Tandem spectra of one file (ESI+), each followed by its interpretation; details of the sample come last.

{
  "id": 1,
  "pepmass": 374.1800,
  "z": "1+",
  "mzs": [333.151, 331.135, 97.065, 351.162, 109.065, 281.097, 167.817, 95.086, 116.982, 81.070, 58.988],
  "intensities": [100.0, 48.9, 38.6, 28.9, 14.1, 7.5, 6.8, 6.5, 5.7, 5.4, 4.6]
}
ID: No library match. No confident formula. Low-mass fragments fit 109.065 C7H9O+, 97.065 C6H9O+, 95.086 C7H11+, 81.070 C6H9+. Eluted at 6.3 min.

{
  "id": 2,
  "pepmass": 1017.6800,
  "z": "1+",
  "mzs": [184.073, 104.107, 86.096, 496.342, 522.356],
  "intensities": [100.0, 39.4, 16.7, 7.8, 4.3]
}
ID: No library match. No confident formula. Low-mass fragments fit 104.107 C5H14NO+, 86.096 C5H12N+. Eluted at 6.3 min.

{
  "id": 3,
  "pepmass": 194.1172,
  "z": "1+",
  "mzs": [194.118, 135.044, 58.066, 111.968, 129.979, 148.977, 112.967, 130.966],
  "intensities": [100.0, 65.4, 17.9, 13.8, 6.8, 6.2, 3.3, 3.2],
  "label": ["precursor", "C8H7O2+", "C3H8N+", "", "", "", "", ""]
}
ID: Ion C11H16NO2+, likely [M]+ of C11H16NO2; structure open. Estimated probability 0.73. Eluted at 6.3 min.
Structure candidates for C11H16NO2 [M]+, most likely first: (4-carboxyphenyl)methyl-trimethylazanium, C[N+](C)(C)Cc1ccc(C(=O)O)cc1 51%; none of these 49%

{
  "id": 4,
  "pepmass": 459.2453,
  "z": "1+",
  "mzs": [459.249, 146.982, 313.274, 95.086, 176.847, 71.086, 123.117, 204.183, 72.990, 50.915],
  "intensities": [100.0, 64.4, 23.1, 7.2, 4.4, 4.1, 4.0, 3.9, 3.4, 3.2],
  "label": ["precursor", "C2H5NaO4P+", "C19H37O3+", "C7H11+", "", "C5H11+", "C9H15+", "", "H2NaO3+", ""]
}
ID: Best ion formula, uncertain: C21H41NaO7P+. Class: Glycerophospholipids. Estimated probability 0.59. Eluted at 6.2 min.
Structure candidates for C21H41O7P [M+Na]+, most likely first: CCCCCCCCCCCCCCCC(=O)OCC(O)COP1(=O)OCCO1 (in silico) 12%; none of these 88%

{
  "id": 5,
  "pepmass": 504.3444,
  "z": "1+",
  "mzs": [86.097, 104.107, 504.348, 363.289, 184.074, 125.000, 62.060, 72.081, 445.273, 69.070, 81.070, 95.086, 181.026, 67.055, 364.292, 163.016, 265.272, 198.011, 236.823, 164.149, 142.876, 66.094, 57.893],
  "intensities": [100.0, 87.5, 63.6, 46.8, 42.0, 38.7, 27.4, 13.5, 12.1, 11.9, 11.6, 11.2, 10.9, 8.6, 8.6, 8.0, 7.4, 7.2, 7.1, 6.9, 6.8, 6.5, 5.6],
  "label": ["C5H12N+", "C5H14NO+", "precursor", "C23H39O3+", "C5H15NO4P+", "C2H6O4P+", "C2H8NO+", "C4H10N+", "C23H42O6P+", "C5H9+", "C6H9+", "C7H11+", "C5H10O5P+", "C5H7+", "", "C5H8O4P+", "", "", "", "", "", "", ""]
}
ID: Best ion formula, uncertain: C26H51NO6P+. Class: Glycerophospholipids. Estimated probability 0.84. Eluted at 6.3 min.

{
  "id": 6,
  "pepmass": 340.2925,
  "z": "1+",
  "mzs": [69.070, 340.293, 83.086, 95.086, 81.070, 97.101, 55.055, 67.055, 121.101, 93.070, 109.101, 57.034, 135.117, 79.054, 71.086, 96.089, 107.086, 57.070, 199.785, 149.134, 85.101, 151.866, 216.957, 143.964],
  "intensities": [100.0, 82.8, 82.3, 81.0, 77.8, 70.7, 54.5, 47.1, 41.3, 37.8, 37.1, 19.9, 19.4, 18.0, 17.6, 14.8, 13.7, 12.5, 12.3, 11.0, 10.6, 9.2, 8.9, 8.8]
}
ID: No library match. No confident formula. Low-mass fragments fit 135.117 C10H15+, 121.101 C9H13+, 109.101 C8H13+, 107.086 C8H11+, 97.101 C7H13+, 95.086 C7H11+, 93.070 C7H9+, 85.101 C6H13+, 83.086 C6H11+, 81.070 C6H9+, 79.054 C6H7+, 71.086 C5H11+, 69.070 C5H9+, 67.055 C5H7+, 57.070 C4H9+, 57.034 C3H5O+, 55.055 C4H7+. Eluted at 6.3 min.

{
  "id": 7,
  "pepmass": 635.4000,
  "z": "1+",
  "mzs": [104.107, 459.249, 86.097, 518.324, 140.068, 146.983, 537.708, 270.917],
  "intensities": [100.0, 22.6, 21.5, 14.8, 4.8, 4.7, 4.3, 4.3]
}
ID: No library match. No confident formula. Low-mass fragments fit 104.107 C5H14NO+, 86.097 C5H12N+. Eluted at 6.3 min.

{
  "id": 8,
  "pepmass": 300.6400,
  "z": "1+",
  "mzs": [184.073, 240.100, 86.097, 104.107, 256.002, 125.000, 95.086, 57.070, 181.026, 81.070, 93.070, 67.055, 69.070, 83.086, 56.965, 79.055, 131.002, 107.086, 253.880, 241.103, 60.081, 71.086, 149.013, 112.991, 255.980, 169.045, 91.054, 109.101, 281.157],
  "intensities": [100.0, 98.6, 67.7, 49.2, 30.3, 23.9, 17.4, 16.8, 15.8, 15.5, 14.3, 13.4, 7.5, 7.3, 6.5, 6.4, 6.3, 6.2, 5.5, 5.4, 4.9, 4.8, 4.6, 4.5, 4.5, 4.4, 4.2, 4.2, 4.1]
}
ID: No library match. No confident formula. Low-mass fragments fit 95.086 C7H11+, 93.070 C7H9+, 86.097 C5H12N+, 83.086 C6H11+, 81.070 C6H9+, 79.055 C6H7+, 69.070 C5H9+, 67.055 C5H7+, 57.070 C4H9+. Eluted at 6.3 min.

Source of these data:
Organism or sample type: Mus musculus
Mass spectrometer: Q Exactive
Method: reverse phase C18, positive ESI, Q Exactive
Extract: methanol-water (1:1)
Material: caecum
Project: ABX 3D Mouse Plates 1-16
